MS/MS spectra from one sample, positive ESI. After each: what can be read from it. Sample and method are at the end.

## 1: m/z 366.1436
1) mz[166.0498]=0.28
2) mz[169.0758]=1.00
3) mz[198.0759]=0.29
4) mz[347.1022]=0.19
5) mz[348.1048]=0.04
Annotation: Ranked ion formulas (unconfirmed): C20H20N3O4+, score 0.33. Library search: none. Retention time: 134 s.

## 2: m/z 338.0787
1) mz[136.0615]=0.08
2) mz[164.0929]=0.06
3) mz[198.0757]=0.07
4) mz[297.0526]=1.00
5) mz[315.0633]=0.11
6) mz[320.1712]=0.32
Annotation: Ion formula probably C17H13ClN5O+. Confidence 0.51. Retention time: 93 s.
Assigned peaks: 136.0615 = C5H6N5+ | 297.0526 = C15H10ClN4O+ (C2H3N lost)

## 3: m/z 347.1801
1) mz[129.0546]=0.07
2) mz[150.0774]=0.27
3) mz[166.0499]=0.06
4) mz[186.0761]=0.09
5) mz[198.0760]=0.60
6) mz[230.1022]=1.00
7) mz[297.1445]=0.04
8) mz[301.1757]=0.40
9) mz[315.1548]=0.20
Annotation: Likely formula C15H26N2O7 ([M+H]+, ion C15H27N2O7+). Likely class: Carboxylic acids and derivatives. Confidence 0.87. Retention time: 92 s.
Assigned peaks: 129.0546 = C6H9O3+ | 166.0499 = C8H8NO3+ | 186.0761 = C8H12NO4+ | 198.0760 = C9H12NO4+ | 230.1022 = C10H16NO5+ | 297.1445 = C14H21N2O5+ (CH6O2 lost) | 301.1757 = C14H25N2O5+ (CH2O2 lost) | 315.1548 = C14H23N2O6+ (CH4O lost)

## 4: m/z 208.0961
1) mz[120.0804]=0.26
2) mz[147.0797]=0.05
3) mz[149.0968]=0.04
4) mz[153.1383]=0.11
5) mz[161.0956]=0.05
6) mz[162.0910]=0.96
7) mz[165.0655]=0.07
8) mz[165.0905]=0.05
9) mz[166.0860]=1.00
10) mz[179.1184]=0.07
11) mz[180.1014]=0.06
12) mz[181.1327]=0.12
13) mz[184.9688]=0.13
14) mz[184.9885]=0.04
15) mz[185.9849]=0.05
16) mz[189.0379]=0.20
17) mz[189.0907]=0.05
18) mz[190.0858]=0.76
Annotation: [M+H]+ of C11H13NO3, probably N-acetylphenylalanine, CC(=O)NC(Cc1ccccc1)C(=O)O. Likely class: Carboxylic acids and derivatives. Confidence 0.87. Retention time: 128 s.
Chance of each structure for C11H13NO3 [M+H]+: 87% N-acetylphenylalanine, CC(=O)NC(Cc1ccccc1)C(=O)O | 13% something else
Assigned peaks: 120.0804 = C8H10N+ phenylalanine immonium | 147.0797 = C10H11O+ (CH3NO2 lost) | 149.0968 = C10H13O+ (CHNO2 lost) | 162.0910 = C10H12NO+ (CH2O2 lost) | 165.0905 = C10H13O2+ (HNCO lost) | 166.0860 = C9H12NO2+ (C2H2O lost) | 180.1014 = C10H14NO2+ (CO lost) | 190.0858 = C11H12NO2+ (H2O lost)

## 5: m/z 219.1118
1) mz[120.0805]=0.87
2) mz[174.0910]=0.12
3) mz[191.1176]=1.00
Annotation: Likely formula C12H14N2O2 ([M+H]+, ion C12H15N2O2+). Confidence 0.80. Retention time: 105 s.
Chance of each structure for C12H14N2O2 [M+H]+: 48% Cyclo(L-Phe-Ala), CC1NC(=O)C(Cc2ccccc2)NC1=O | 52% something else
Assigned peaks: 120.0805 = C8H10N+ (C4H5NO2 lost) | 174.0910 = C11H12NO+ (CH3NO lost) | 191.1176 = C11H15N2O+ (CO lost)

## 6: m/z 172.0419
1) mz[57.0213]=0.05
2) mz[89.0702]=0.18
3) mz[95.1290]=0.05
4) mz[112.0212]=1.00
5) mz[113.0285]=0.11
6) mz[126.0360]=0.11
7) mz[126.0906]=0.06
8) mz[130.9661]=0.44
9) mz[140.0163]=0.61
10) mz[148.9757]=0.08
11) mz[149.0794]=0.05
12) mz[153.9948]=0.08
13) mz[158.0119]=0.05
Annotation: Likely formula C7H9NO2S ([M+H]+, ion C7H10NO2S+). Confidence 0.90. Retention time: 114 s.
Assigned peaks: 112.0212 = C5H6NS+ (C2H4O2 lost) | 126.0360 = C6H8NS+ (CH2O2 lost) | 140.0163 = C6H6NOS+ (CH4O lost)

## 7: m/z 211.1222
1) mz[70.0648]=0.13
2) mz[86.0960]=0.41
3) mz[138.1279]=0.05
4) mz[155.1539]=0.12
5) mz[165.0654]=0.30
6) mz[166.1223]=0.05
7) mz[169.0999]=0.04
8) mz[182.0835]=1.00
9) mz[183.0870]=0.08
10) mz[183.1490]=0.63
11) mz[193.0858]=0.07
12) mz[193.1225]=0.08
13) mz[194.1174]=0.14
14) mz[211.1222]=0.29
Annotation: Ion formula probably C14H15N2+. The call may need more than this one scan. Retention time: 139 s.

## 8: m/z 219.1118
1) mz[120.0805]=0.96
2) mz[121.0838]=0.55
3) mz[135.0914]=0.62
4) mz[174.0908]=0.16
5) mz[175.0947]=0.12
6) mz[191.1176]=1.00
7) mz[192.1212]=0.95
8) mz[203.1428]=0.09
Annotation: Likely formula C12H14N2O2 ([M+H]+, ion C12H15N2O2+). Confidence 0.87. Retention time: 108 s.
Chance of each structure for C12H14N2O2 [M+H]+: 28% Rogletimide, CCC1(c2ccncc2)CCC(=O)NC1=O | 6% Cyclo(L-Phe-Ala), CC1NC(=O)C(Cc2ccccc2)NC1=O | 66% something else
Assigned peaks: 120.0805 = C8H10N+ (C4H5NO2 lost) | 135.0914 = C8H11N2+ (C4H4O2 lost) | 174.0908 = C11H12NO+ (CH3NO lost) | 191.1176 = C11H15N2O+ (CO lost)

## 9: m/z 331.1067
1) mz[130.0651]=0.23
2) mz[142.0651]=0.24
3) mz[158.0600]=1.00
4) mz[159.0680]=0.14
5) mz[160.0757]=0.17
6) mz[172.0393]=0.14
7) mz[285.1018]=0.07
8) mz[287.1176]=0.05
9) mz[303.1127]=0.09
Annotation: Likely formula C20H14N2O3 ([M+H]+, ion C20H15N2O3+). Confidence 0.88. Retention time: 147 s.
Assigned peaks: 130.0651 = C9H8N+ | 142.0651 = C10H8N+ | 158.0600 = C10H8NO+ | 159.0680 = C10H9NO+• | 160.0757 = C10H10NO+ | 172.0393 = C10H6NO2+ | 285.1018 = C19H13N2O+ (CH2O2 lost) | 287.1176 = C19H15N2O+ (CO2 lost) | 303.1127 = C19H15N2O2+ (CO lost)

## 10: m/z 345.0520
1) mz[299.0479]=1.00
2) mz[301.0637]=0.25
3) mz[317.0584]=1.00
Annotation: Likely formula C16H12N2O5S ([M+H]+, ion C16H13N2O5S+). Confidence 0.74. Retention time: 129 s.
Assigned peaks: 299.0479 = C15H11N2O3S+ (CH2O2 lost) | 301.0637 = C15H13N2O3S+ (CO2 lost) | 317.0584 = C15H13N2O4S+ (CO lost)

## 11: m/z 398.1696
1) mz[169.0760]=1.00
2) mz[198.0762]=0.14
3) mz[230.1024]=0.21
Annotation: Likely formula C21H23N3O5 ([M+H]+, ion C21H24N3O5+). Confidence 0.83. Retention time: 137 s.
Assigned peaks: 169.0760 = C11H9N2+ | 198.0762 = C9H12NO4+ | 230.1024 = C10H16NO5+

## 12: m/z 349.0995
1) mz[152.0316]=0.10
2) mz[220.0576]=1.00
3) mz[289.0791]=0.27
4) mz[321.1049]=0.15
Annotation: Neutral losses: CO to 321.1049, C2H4O2 to 289.0791, C5H7NO3 to 220.0576. No formula scored well. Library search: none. Retention time: 101 s.

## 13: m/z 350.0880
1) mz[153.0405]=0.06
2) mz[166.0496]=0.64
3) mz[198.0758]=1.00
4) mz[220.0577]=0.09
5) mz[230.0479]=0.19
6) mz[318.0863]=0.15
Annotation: Ranked ion formulas (unconfirmed): C13H20NO8S+, score 0.10. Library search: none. Retention time: 98 s.

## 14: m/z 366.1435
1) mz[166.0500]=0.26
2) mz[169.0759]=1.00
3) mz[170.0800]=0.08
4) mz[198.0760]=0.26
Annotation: Ranked ion formulas (unconfirmed): C20H20N3O4+, score 0.41. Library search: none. Retention time: 136 s.

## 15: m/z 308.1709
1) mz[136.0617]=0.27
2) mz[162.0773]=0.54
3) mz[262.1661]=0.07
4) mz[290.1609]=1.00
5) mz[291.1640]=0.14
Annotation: Neutral losses: H2O to 290.1609. Ranked ion formulas (unconfirmed): C14H22N5O3+, score 0.72. Top candidate: [M+H]+ of C14H21N5O3. If C14H22N5O3+: fragment formulas: 290.1609 C14H20N5O2+, 262.1661 C13H20N5O+, 162.0773 C7H8N5+, 136.0617 C5H6N5+. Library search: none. Retention time: 150 s.

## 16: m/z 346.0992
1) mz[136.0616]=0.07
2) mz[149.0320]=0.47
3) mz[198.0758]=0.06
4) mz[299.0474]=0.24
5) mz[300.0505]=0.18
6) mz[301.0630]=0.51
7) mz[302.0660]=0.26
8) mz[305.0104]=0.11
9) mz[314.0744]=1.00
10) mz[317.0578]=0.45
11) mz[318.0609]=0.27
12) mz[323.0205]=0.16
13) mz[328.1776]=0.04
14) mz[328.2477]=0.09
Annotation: Neutral losses: CH4O to 314.0744. Fragments with one fitting formula: 136.0616 C5H6N5+. No formula scored well. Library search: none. Retention time: 120 s.

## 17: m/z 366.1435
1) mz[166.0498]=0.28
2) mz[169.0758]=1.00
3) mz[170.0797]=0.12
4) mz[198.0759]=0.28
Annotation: Ranked ion formulas (unconfirmed): C20H20N3O4+, score 0.59. Top candidate: [M+H]+ of C20H19N3O4. If C20H20N3O4+: assigned ions: 198.0759 C9H12NO4+, 169.0758 C11H9N2+, 166.0498 C8H8NO3+. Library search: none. Retention time: 136 s.

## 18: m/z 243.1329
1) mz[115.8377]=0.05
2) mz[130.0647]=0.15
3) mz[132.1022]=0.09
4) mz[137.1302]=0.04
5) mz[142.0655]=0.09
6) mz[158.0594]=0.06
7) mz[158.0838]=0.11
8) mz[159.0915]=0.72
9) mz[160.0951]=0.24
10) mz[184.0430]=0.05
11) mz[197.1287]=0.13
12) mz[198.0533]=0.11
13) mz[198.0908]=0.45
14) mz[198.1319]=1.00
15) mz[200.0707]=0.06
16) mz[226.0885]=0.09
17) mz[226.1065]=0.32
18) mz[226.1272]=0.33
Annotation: Ion formula probably C11H19N2O4+. Much of the strong signal is not assigned to this ion. Retention time: 107 s.

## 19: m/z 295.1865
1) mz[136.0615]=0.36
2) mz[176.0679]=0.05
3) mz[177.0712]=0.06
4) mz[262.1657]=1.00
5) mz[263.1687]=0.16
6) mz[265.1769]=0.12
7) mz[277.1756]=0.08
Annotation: Neutral losses: CH2O to 265.1769. Ranked ion formulas (unconfirmed): C13H23N6O2+, score 0.81. Top candidate: [M+H]+ of C13H22N6O2. If C13H23N6O2+: main product ions: 265.1769 C12H21N6O+, 136.0615 C5H6N5+. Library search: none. Retention time: 138 s.

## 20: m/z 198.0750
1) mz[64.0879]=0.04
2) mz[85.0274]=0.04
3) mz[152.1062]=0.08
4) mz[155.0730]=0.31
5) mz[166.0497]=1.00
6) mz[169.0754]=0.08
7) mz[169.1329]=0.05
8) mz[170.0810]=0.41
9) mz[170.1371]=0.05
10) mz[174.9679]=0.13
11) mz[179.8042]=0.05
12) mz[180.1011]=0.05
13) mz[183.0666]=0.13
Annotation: Ion formula probably C9H12NO4+. Confidence 0.80. Retention time: 118 s.
Assigned peaks: 85.0274 = C4H5O2+ | 166.0497 = C8H8NO3+ (CH4O lost) | 170.0810 = C8H12NO3+ (CO lost)

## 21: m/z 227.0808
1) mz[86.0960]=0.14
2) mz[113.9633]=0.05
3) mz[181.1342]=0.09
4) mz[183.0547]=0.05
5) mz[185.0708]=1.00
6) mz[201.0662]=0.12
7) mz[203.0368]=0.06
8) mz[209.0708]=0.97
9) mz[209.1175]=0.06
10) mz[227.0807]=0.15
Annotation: Likely formula C13H10N2O2 ([M+H]+, ion C13H11N2O2+). This scan alone may not settle the call. Confidence 0.79. Retention time: 140 s.
Chance of each structure for C13H10N2O2 [M+H]+: 30% methyl 9H-pyrido[3,4-b]indole-3-carboxylate, COC(=O)c1cc2c(cn1)[nH]c1ccccc12 | 7% COC(=O)c1[nH]ccc2c3ccccc3nc1-2 | 63% something else
Assigned peaks: 183.0547 = C11H7N2O+ (C2H4O lost) | 185.0708 = C11H9N2O+ (C2H2O lost) | 201.0662 = C11H9N2O2+ (C2H2 lost) | 209.0708 = C13H9N2O+ (H2O lost) | 227.0807 = C13H11N2O2+ precursor

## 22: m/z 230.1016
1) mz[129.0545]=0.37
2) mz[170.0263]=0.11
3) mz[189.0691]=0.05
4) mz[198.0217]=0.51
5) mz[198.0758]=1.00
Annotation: Neutral losses: CH4O to 198.0758. Fragments with one fitting formula: 129.0545 C6H9O3+. No formula scored well. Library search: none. Retention time: 154 s.

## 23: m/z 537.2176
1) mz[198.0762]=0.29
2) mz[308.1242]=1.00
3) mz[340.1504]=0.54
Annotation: Ranked ion formulas (unconfirmed): C22H38N2O11P+, score 0.12. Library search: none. Retention time: 149 s.

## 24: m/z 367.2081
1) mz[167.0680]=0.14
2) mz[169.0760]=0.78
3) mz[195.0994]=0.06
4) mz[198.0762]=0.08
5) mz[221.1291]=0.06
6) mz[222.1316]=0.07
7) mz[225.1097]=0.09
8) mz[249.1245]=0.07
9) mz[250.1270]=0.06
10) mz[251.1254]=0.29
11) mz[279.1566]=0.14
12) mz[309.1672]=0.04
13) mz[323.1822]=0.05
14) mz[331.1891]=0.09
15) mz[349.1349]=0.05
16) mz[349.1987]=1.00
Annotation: Neutral losses: H2O to 349.1987. No formula scored well. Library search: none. Retention time: 154 s.

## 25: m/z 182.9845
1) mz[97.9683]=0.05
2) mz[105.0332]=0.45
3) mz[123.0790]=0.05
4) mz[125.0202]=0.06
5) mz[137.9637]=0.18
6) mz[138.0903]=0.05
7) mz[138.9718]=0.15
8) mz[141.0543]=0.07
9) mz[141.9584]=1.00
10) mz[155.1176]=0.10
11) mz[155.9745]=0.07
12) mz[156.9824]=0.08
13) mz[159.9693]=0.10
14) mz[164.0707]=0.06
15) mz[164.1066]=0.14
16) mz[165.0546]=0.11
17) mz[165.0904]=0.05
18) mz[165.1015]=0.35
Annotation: Likely inorganic or metal-containing ion. This scan alone may not settle the call. Confidence 0.78. Retention time: 87 s.

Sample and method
Species: Aspergillus sp. 3G and Phellinus noxius
MS platform: LTQ Orbitrap Elite
Preparation in this study: Coculture extract analysed by LC-MS/MS on an LTQ Orbitrap Elite in positive mode.
Method: positive mode, LTQ Orbitrap Elite
Strain: 3G
Treatment: co-culture with Phellinus noxius
Dataset: Aspergillus 3G cocultured with Phellinus noxius
Tags: Aspergillus, Phellinus, fellutamides
Repository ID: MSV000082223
